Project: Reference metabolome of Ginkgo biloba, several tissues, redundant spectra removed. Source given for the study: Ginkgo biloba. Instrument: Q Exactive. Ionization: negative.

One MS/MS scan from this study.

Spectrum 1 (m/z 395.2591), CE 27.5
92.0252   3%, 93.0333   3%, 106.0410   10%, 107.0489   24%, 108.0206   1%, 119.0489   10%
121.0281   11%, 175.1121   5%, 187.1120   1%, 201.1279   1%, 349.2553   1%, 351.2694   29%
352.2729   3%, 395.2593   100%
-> Ion formula C26H35O3-; adduct and structure open.
